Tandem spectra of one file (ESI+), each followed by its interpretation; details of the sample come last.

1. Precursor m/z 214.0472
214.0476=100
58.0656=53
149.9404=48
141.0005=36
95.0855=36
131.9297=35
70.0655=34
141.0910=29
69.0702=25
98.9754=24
Ion formula probably C10H9NNaO3+. This ion alone may not settle the call. Some main peaks are unassigned, so the spectrum may be mixed. Elutes at 144 s.

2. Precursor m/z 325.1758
325.1749=100 = precursor
212.0530=12
207.1130=9 = C11H15N2O2+
225.1235=9 = C11H17N2O3+
191.0810=7 = C10H11N2O2+
194.0455=6 = C9H8NO4+
75.0265=6
307.1151=5
84.0808=5 = C5H10N+
307.1651=4 = C16H23N2O4+
Ion formula probably C16H25N2O5+. This spectrum alone may not be enough to confirm it. Elutes at 145 s.

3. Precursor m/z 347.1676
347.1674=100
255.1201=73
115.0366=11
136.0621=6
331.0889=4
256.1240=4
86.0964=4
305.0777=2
Low-mass fragments fit 136.0621 C5H6N5+, 86.0964 C5H12N+. Formula candidates: C14H28NaO8+ (score 0.13, explains 49%); C12H23N6O6+ (score 0.11, explains 78%). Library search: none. Elutes at 146 s.

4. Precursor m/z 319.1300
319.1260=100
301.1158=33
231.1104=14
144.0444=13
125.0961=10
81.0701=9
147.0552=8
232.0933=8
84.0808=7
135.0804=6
Low-mass fragments fit 135.0804 C9H11O+, 125.0961 C8H13O+, 84.0808 C5H10N+, 81.0701 C6H9+. No confident formula. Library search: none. Elutes at 147 s.

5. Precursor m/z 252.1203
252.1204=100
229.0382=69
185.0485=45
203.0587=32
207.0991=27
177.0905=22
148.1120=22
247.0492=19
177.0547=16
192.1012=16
Losses from the precursor: CH3NO to 207.0991. No confident formula. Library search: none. Elutes at 148 s.

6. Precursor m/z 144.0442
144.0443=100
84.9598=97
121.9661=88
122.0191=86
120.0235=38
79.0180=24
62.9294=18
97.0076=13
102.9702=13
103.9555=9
Ion formula probably C9H6NO+. This spectrum alone may not be enough to confirm it. Some main peaks are unassigned, so the spectrum may be mixed. Elutes at 148 s.

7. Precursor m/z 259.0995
135.0804=100 = C9H11O+
163.0754=66 = C10H11O2+
93.0699=45 = C7H9+
121.0648=31 = C8H9O+
181.0858=28 = C10H13O3+
117.0699=23 = C9H9+
192.0974=19
107.0491=17 = C7H7O+
91.0542=16 = C7H7+
107.0855=16 = C8H11+
Ion formula probably C12H19O4S+. Elutes at 149 s.

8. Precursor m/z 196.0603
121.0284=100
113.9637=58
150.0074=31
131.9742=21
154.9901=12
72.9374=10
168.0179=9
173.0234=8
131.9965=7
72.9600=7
The ion is C9H10NO4+. Some main peaks are unassigned, so the spectrum may be mixed. Elutes at 150 s.

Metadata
Species: Mus musculus
Acquired on: Q Exactive
This injection: method: C18 reverse phase, positive mode, Q Exactive; treatment: control (no sleep deprivation); material: serum; health: healthy; strain: C57BL/6N; extract: methanol-water (4:1)
Data set: ONR Primary - plasma
Tags: sleep, GNPS, plasma, metabolomics
